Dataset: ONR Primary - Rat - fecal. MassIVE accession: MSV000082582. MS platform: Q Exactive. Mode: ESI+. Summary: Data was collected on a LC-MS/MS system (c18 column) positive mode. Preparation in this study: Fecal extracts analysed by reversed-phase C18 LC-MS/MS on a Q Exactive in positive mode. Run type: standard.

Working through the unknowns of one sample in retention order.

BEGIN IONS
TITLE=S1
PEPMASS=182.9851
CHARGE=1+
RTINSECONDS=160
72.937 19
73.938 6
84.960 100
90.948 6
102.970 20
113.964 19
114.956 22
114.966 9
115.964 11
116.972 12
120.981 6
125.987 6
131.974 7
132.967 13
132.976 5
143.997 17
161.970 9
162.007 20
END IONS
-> Reads as inorganic or metal-containing ion. (p = 0.80)

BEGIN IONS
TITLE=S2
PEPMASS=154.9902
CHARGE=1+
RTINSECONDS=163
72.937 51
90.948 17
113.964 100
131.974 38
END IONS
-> Reads as inorganic or metal-containing ion. (p = 0.80)

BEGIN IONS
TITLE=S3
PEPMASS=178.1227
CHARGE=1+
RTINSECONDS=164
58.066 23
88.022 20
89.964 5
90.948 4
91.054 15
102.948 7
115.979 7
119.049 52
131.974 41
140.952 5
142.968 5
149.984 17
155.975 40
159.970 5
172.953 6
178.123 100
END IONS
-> The ion is C11H16NO+.

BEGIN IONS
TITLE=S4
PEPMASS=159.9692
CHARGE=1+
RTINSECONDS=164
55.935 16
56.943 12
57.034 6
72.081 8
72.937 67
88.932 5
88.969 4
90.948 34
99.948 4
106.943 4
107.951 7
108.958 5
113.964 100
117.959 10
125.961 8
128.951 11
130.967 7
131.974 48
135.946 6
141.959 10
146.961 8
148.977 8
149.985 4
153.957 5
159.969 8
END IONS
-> Reads as inorganic or metal-containing ion. (p = 0.80)

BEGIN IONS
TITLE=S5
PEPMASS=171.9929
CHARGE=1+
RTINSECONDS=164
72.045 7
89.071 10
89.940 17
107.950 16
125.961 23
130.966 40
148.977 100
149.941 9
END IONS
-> Reads as inorganic or metal-containing ion. (p = 0.80)

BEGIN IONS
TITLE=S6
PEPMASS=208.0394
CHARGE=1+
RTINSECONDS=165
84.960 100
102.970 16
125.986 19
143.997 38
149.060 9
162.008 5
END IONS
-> Likely calcium adduct ion: CaC7H10N3O2+. (p = 0.80)

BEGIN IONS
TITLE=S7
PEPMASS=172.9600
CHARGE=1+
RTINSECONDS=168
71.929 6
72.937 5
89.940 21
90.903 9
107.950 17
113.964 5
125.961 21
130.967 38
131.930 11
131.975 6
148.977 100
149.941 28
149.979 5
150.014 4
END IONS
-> Reads as inorganic or metal-containing ion. (p = 0.80)

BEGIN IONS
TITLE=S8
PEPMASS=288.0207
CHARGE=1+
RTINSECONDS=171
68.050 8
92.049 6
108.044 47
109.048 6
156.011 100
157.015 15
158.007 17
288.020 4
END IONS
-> [M+H]+ of C10H10ClN3O3S; best candidate, uncertain: Cc1onc(NS(=O)(=O)c2ccc(N)cc2)c1Cl. (p = 0.67).
Ranked candidates for C10H10ClN3O3S [M+H]+: Cc1onc(NS(=O)(=O)c2ccc(N)cc2)c1Cl 0.67 | something else 0.33
Peak assignments: 288.020 = precursor | 156.011 = C6H6NO2S+ | 108.044 = C6H6NO+ | 92.049 = C6H6N+ | 68.050 = C4H6N+

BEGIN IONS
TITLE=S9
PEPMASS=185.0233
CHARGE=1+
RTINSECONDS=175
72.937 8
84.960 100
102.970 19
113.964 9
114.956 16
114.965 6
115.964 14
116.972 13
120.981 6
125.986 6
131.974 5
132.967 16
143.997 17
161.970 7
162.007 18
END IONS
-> Reads as inorganic or metal-containing ion. (p = 0.80)

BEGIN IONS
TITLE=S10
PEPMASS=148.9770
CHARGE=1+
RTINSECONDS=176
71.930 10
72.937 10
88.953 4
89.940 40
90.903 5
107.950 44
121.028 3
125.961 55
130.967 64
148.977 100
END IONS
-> Reads as inorganic or metal-containing ion. (p = 0.80)

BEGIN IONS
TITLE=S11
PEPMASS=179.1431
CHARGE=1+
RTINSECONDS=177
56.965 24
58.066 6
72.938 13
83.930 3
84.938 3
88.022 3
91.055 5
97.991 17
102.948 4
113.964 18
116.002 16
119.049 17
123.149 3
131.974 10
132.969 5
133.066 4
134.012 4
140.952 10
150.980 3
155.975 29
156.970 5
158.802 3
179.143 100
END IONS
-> Best ion formula, uncertain: C12H19O+. Possibly formed in the source.

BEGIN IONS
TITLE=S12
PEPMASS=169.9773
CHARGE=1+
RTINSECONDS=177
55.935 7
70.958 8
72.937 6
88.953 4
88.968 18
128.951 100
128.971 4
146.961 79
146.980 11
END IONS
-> Reads as inorganic or metal-containing ion. (p = 0.80)

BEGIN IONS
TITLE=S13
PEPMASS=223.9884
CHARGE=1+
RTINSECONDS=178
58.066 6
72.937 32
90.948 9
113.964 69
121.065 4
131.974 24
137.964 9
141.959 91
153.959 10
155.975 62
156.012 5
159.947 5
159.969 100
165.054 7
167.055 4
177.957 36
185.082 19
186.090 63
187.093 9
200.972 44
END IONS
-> Reads as inorganic or metal-containing ion. (p = 0.80)

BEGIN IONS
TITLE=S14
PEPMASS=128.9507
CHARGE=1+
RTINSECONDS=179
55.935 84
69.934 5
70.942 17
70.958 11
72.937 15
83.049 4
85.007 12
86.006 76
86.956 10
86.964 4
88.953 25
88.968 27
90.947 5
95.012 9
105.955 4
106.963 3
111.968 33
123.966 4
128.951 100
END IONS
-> Reads as inorganic or metal-containing ion. (p = 0.80)

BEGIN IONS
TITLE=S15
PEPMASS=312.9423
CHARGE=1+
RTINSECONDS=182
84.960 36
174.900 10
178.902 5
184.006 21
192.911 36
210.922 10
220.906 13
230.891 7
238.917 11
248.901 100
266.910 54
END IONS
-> Reads as inorganic or metal-containing ion. (p = 0.80)

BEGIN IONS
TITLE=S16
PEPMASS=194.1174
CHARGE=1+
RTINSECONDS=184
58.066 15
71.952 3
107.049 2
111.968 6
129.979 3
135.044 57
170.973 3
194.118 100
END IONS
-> Likely formula C11H16NO2 ([M]+, ion C11H16NO2+). A better scan would help confirm this. (p = 0.76).
Ranked candidates for C11H16NO2 [M]+: (4-carboxyphenyl)methyl-trimethylazanium, C[N+](C)(C)Cc1ccc(C(=O)O)cc1 0.43 | (3-carboxyphenyl)methyl-trimethylazanium, C[N+](C)(C)Cc1cccc(C(=O)O)c1 0.03 | something else 0.54
Peak assignments: 194.118 = precursor | 135.044 = C8H7O2+ loss of C3H9N | 107.049 = C7H7O+ loss of C4H9NO | 58.066 = C3H8N+
